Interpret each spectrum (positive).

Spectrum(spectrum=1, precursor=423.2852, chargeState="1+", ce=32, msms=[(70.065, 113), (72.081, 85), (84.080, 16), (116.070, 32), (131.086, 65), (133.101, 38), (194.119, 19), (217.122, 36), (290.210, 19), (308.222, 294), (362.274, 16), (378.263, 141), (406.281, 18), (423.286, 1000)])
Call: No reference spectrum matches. Formula candidates: C23H39N2O5+ (77% of fragment height). Top candidate: [M+H]+ of C23H38N2O5. Under C23H39N2O5+: assigned ions: 378.263 C22H36NO4+, 308.222 C18H30NO3+, 217.122 C14H17O2+, 133.101 C10H13+, 131.086 C10H11+, 116.070 C5H10NO2+, 84.080 C5H10N+, 72.081 C4H10N+, 70.065 C4H8N+. Neutral losses: CH3NO to 378.263. Elutes at 8.2 min.

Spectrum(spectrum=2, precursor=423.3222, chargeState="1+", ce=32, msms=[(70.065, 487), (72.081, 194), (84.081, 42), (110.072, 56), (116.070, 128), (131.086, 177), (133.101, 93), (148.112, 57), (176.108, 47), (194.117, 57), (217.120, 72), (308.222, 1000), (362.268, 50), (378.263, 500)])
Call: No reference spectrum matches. Formula: undetermined. Fragments with one fitting formula: 148.112 C10H14N+, 133.101 C10H13+, 131.086 C10H11+, 116.070 C5H10NO2+, 72.081 C4H10N+, 70.065 C4H8N+. Often a marker: 70.065 (proline immonium); isomers are possible. The spectrum may be mixed. Elutes at 8.2 min.

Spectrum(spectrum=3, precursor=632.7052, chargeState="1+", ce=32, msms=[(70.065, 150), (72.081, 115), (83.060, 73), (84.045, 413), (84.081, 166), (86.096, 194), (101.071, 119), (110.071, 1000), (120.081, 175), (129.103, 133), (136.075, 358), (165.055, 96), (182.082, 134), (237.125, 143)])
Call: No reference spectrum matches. Formula: undetermined. Fragments with one fitting formula: 129.103 C6H13N2O+, 120.081 C8H10N+, 110.071 C5H8N3+, 101.071 C4H9N2O+, 86.096 C5H12N+, 84.081 C5H10N+, 84.045 C4H6NO+, 83.060 C4H7N2+, 72.081 C4H10N+, 70.065 C4H8N+. Often a marker: 120.081 (phenylalanine immonium), 110.071 (histidine immonium), 86.096 (leucine or isoleucine immonium); isomers are possible. The spectrum may be mixed. Elutes at 8.2 min.

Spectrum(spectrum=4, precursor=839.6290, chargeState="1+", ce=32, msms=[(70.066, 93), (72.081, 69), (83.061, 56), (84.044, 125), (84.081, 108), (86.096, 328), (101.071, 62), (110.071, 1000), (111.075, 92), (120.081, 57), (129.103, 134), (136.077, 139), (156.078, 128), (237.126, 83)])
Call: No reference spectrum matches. Formula: undetermined. Fragments with one fitting formula: 120.081 C8H10N+, 110.071 C5H8N3+, 101.071 C4H9N2O+, 86.096 C5H12N+, 84.081 C5H10N+, 84.044 C4H6NO+, 83.061 C4H7N2+, 72.081 C4H10N+, 70.066 C4H8N+. Often a marker: 110.071 (histidine immonium), 86.096 (leucine or isoleucine immonium); isomers are possible. The spectrum may be mixed. Elutes at 8.2 min.

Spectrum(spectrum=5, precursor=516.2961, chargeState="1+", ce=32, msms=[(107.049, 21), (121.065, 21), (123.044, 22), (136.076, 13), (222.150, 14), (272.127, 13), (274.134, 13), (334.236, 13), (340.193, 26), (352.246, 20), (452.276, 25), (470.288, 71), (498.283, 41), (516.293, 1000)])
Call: Ion C29H42NO7+, likely [M+H]+ of C29H41NO7; structure open. (p = 0.91). Elutes at 8.2 min.
Peak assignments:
516.293 precursor
452.276 C25H40O7+•
222.150 C13H20NO2+
136.076 C8H10NO+
123.044 C7H7O2+
121.065 C8H9O+
107.049 C7H7O+

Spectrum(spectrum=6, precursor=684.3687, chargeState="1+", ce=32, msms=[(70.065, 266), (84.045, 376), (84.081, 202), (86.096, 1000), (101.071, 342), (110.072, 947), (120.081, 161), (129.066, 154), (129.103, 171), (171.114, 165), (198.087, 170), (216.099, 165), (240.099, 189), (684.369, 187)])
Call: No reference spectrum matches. Formula: undetermined. Fragments with one fitting formula: 171.114 C8H15N2O2+, 129.103 C6H13N2O+, 129.066 C5H9N2O2+, 120.081 C8H10N+, 110.072 C5H8N3+, 101.071 C4H9N2O+, 86.096 C5H12N+, 84.081 C5H10N+, 84.045 C4H6NO+, 70.065 C4H8N+. Often a marker: 120.081 (phenylalanine immonium), 110.072 (histidine immonium), 86.096 (leucine or isoleucine immonium); isomers are possible. Elutes at 8.2 min.

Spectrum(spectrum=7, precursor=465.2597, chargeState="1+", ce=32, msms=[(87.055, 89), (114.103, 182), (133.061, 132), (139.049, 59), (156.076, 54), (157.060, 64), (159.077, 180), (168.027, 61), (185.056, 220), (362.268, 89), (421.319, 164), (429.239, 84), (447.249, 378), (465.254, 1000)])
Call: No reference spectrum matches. Formula: undetermined. Neutral losses: H2O to 447.249, 2 H2O to 429.239. Fragments with one fitting formula: 159.077 C6H11N2O3+, 114.103 C5H12N3+, 87.055 C3H7N2O+. Elutes at 8.3 min.

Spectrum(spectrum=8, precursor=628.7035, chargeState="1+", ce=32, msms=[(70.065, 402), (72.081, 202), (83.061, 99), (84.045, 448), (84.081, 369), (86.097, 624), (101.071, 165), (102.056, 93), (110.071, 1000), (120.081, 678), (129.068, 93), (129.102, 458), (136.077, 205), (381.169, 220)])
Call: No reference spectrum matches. Formula: undetermined. Fragments with one fitting formula: 129.102 C6H13N2O+, 120.081 C8H10N+, 110.071 C5H8N3+, 101.071 C4H9N2O+, 86.097 C5H12N+, 84.081 C5H10N+, 84.045 C4H6NO+, 83.061 C4H7N2+, 72.081 C4H10N+, 70.065 C4H8N+. Often a marker: 120.081 (phenylalanine immonium), 110.071 (histidine immonium), 86.097 (leucine or isoleucine immonium); isomers are possible. The spectrum may be mixed. Elutes at 8.3 min.

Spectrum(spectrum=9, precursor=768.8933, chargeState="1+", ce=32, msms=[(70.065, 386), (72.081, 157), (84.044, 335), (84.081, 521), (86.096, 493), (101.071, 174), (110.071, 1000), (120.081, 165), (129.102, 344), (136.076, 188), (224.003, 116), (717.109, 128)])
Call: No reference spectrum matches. Formula: undetermined. Fragments with one fitting formula: 136.076 C8H10NO+, 129.102 C6H13N2O+, 120.081 C8H10N+, 110.071 C5H8N3+, 101.071 C4H9N2O+, 86.096 C5H12N+, 84.081 C5H10N+, 84.044 C4H6NO+, 72.081 C4H10N+, 70.065 C4H8N+. Often a marker: 136.076 (tyrosine immonium), 120.081 (phenylalanine immonium), 110.071 (histidine immonium); isomers are possible. Elutes at 8.3 min.

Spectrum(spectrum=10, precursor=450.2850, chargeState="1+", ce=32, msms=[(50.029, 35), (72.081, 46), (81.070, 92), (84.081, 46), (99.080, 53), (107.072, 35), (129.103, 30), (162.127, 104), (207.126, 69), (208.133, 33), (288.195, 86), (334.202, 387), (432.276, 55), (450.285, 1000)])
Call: Ion formula probably C25H40NO6+. (p = 0.83) The spectrum may be mixed. Elutes at 8.3 min.
Peak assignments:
450.285 precursor
432.276 C25H38NO5+ (H2O lost)
334.202 C19H28NO4+ (C6H12O2 lost)
208.133 C12H18NO2+
207.126 C12H17NO2+•
162.127 C11H16N+
99.080 C6H11O+
84.081 C5H10N+
81.070 C6H9+
72.081 C4H10N+

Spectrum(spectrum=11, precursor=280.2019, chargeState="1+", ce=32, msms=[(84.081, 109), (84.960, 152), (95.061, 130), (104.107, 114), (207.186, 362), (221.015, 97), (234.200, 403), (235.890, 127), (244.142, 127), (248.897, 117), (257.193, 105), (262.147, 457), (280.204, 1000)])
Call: Composition C15H26N3O2+; not identified further. A better scan would help confirm this. Elutes at 8.3 min.

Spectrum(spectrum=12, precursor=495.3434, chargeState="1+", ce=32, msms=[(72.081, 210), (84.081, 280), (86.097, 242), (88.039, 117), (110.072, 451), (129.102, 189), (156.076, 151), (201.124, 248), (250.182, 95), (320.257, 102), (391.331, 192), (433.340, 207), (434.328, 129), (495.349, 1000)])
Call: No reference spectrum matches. Formula: undetermined. Fragments with one fitting formula: 110.072 C5H8N3+, 88.039 C3H6NO2+, 86.097 C5H12N+, 84.081 C5H10N+, 72.081 C4H10N+. Often a marker: 110.072 (histidine immonium), 86.097 (leucine or isoleucine immonium), 84.081 (lysine or pipecolate immonium); isomers are possible. Elutes at 8.3 min.

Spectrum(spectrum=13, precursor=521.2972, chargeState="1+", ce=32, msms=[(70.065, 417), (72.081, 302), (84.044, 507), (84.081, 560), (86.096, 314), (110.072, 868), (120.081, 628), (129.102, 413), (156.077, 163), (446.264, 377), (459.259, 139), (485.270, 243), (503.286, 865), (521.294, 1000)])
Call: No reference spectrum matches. Formula candidates: C26H41N4O7+ (74% of fragment height). Fragments with one fitting formula: 120.081 C8H10N+, 110.072 C5H8N3+, 86.096 C5H12N+, 84.081 C5H10N+, 84.044 C4H6NO+, 72.081 C4H10N+, 70.065 C4H8N+. Often a marker: 120.081 (phenylalanine immonium), 110.072 (histidine immonium), 86.096 (leucine or isoleucine immonium); isomers are possible. Elutes at 8.4 min.

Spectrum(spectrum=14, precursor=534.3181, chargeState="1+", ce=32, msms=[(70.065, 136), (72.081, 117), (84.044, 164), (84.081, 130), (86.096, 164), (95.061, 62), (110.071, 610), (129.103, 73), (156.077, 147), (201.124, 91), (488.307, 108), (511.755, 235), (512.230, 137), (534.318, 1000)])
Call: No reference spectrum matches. Formula: undetermined. Fragments with one fitting formula: 156.077 C6H10N3O2+, 110.071 C5H8N3+, 95.061 C5H7N2+, 86.096 C5H12N+, 84.081 C5H10N+, 84.044 C4H6NO+, 72.081 C4H10N+, 70.065 C4H8N+. Often a marker: 110.071 (histidine immonium), 86.096 (leucine or isoleucine immonium), 84.081 (lysine or pipecolate immonium); isomers are possible. Elutes at 8.4 min.

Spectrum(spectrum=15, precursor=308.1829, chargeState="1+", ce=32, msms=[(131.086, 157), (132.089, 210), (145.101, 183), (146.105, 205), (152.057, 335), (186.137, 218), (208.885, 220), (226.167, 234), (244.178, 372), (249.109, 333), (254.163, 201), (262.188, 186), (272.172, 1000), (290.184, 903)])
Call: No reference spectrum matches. Formula: undetermined. Neutral losses: C3H9N to 249.109. Elutes at 8.4 min.

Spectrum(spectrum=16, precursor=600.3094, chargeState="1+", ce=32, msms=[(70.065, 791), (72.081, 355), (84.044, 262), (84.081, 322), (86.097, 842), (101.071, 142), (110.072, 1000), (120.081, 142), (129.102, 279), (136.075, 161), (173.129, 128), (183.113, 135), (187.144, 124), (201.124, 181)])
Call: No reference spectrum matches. Formula: undetermined. Fragments with one fitting formula: 173.129 C8H17N2O2+, 129.102 C6H13N2O+, 120.081 C8H10N+, 110.072 C5H8N3+, 101.071 C4H9N2O+, 86.097 C5H12N+, 84.081 C5H10N+, 84.044 C4H6NO+, 72.081 C4H10N+, 70.065 C4H8N+. Often a marker: 110.072 (histidine immonium), 86.097 (leucine or isoleucine immonium), 84.081 (lysine or pipecolate immonium); isomers are possible. The spectrum may be mixed. Elutes at 8.4 min.

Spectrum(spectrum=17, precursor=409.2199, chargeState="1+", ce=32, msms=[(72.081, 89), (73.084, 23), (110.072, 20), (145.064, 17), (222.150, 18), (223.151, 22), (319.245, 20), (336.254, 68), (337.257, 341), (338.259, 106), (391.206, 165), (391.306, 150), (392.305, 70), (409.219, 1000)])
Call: Composition C20H34NaO7+; not identified further. A better scan would help confirm this. Elutes at 8.4 min.

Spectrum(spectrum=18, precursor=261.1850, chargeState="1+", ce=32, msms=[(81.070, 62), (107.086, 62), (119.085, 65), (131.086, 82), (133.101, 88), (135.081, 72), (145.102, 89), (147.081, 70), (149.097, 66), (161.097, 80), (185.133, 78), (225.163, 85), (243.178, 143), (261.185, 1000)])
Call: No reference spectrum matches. Formula: undetermined. Neutral losses: 2 H2O to 225.163. Fragments with one fitting formula: 135.081 C9H11O+, 133.101 C10H13+, 131.086 C10H11+, 119.085 C9H11+, 107.086 C8H11+, 81.070 C6H9+. Elutes at 8.4 min.

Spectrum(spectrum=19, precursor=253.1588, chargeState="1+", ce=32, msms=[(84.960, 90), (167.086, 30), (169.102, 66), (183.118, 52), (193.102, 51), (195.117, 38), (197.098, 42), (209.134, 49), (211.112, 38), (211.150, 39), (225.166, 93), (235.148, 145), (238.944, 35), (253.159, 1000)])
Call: Ion formula probably C18H21O+. (p = 0.89). Elutes at 8.4 min.
Peak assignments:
253.159 precursor
235.148 C18H19+ (H2O lost)
211.112 C15H15O+ (C3H6 lost)
195.117 C15H15+ (C3H6O lost)
193.102 C15H13+ (C3H8O lost)
183.118 C14H15+ (C4H6O lost)
169.102 C13H13+ (C5H8O lost)
167.086 C13H11+ (C5H10O lost)

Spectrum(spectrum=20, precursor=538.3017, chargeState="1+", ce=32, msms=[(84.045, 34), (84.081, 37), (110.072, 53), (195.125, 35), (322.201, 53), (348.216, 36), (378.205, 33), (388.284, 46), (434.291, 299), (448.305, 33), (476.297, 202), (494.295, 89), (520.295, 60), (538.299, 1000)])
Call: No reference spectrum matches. Formula: undetermined. Fragments with one fitting formula: 110.072 C5H8N3+, 84.081 C5H10N+, 84.045 C4H6NO+. Often a marker: 110.072 (histidine immonium); isomers are possible. Elutes at 8.4 min.

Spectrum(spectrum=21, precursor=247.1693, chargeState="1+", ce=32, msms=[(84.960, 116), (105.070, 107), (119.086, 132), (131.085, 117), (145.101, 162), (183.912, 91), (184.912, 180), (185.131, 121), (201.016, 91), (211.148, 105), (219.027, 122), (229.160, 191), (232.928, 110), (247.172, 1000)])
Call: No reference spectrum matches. Formula: undetermined. Neutral losses: H2O to 229.160, 2 H2O to 211.148. Fragments with one fitting formula: 145.101 C11H13+, 131.085 C10H11+, 105.070 C8H9+. Elutes at 8.4 min.

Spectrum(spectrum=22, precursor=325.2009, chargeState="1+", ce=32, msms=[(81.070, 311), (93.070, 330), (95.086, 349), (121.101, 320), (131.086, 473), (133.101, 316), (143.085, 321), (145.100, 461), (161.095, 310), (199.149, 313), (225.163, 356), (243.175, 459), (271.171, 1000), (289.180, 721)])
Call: Composition C18H29O5+; not identified further. (p = 1.00). Elutes at 8.4 min.
Peak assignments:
289.180 C18H25O3+ (2 H2O lost)
243.175 C17H23O+ (CH6O4 lost)
161.095 C11H13O+ (C7H16O4 lost)
143.085 C11H11+ (C7H18O5 lost)
133.101 C10H13+ (C8H16O5 lost)
131.086 C10H11+ (C8H18O5 lost)
121.101 C9H13+
95.086 C7H11+
93.070 C7H9+
81.070 C6H9+

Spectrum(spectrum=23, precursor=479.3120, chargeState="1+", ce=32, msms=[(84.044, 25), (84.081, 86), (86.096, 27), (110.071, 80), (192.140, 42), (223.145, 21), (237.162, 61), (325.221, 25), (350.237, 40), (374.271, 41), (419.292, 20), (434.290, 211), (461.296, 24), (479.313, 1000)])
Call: Composition C26H43N2O6+; not identified further. A better scan would help confirm this. (p = 0.95). Elutes at 8.4 min.
Peak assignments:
479.313 precursor
434.290 C25H40NO5+ (CH3NO lost)
419.292 C24H39N2O4+ (C2H4O2 lost)
374.271 C23H36NO3+ (C3H7NO3 lost)
350.237 C23H30N2O+•
223.145 C12H19N2O2+
86.096 C5H12N+
84.081 C5H10N+
84.044 C4H6NO+

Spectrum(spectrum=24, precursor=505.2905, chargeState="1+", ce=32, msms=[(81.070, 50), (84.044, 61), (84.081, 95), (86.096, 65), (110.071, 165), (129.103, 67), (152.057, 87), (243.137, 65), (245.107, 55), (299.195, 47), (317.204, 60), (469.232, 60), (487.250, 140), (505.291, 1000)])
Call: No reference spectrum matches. Formula: undetermined. Fragments with one fitting formula: 129.103 C6H13N2O+, 110.071 C5H8N3+, 86.096 C5H12N+, 84.081 C5H10N+, 84.044 C4H6NO+, 81.070 C6H9+. Often a marker: 110.071 (histidine immonium), 86.096 (leucine or isoleucine immonium), 84.081 (lysine or pipecolate immonium); isomers are possible. Elutes at 8.4 min.

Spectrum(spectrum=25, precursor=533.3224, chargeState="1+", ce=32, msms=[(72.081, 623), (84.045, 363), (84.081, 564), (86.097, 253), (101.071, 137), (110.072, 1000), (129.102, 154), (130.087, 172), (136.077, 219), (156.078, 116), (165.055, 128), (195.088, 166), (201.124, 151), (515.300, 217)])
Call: Ion formula probably C29H45N2O7+. Another ion of the same compound would help confirm this. (p = 0.79). Elutes at 8.5 min.
Peak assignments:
201.124 C9H17N2O3+
165.055 C9H9O3+
130.087 C6H12NO2+
129.102 C6H13N2O+
101.071 C4H9N2O+
86.097 C5H12N+
84.081 C5H10N+
84.045 C4H6NO+
72.081 C4H10N+

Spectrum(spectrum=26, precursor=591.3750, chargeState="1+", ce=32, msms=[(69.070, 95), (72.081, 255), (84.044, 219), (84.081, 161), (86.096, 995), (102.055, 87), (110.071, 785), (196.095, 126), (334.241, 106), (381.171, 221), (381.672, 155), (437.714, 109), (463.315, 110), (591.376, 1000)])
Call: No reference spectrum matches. Formula candidates: C31H51N4O7+ (74% of fragment height). Top candidate: [M+H]+ of C31H50N4O7. Under C31H51N4O7+: main product ions: 110.071 C5H8N3+, 102.055 C4H8NO2+, 86.096 C5H12N+, 84.081 C5H10N+, 84.044 C4H6NO+, 72.081 C4H10N+, 69.070 C5H9+. The spectrum may be mixed. Elutes at 8.5 min.

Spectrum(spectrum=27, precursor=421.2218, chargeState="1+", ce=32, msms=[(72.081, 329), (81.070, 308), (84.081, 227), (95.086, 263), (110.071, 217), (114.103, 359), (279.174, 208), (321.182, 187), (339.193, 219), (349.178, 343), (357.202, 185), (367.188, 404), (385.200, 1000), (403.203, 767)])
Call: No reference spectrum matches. Formula: undetermined. Neutral losses: 2 H2O to 385.200. Fragments with one fitting formula: 114.103 C5H12N3+, 95.086 C7H11+, 84.081 C5H10N+, 81.070 C6H9+, 72.081 C4H10N+. Often a marker: 84.081 (lysine or pipecolate immonium); isomers are possible. Elutes at 8.5 min.

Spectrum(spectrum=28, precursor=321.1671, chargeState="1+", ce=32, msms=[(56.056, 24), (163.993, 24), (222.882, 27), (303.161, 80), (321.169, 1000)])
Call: Composition C16H26NaO5+; not identified further. Another ion of the same compound would help confirm this. Elutes at 8.5 min.

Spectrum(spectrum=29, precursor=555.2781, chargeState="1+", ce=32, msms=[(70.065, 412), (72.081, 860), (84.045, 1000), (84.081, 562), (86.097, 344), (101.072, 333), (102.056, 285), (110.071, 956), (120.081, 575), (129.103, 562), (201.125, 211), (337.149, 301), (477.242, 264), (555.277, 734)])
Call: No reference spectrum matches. Formula: undetermined. Fragments with one fitting formula: 120.081 C8H10N+, 110.071 C5H8N3+, 102.056 C4H8NO2+, 101.072 C4H9N2O+, 86.097 C5H12N+, 84.081 C5H10N+, 84.045 C4H6NO+, 72.081 C4H10N+, 70.065 C4H8N+. Often a marker: 120.081 (phenylalanine immonium), 110.071 (histidine immonium), 86.097 (leucine or isoleucine immonium); isomers are possible. The spectrum may be mixed. Elutes at 8.5 min.

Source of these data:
Sample origin: Homo sapiens
MS platform: Thermo Q Exactive HF-X Orbitrap
Material: seminal plasma
Birth outcome: Live birth
Clinical group: low semen quality
Sample metadata: seminal quality: LSQ; chromatography: Reversed phase; Acquity UPLC HSS T3 C18 (100 x 2.1mm, 1.8um)
Data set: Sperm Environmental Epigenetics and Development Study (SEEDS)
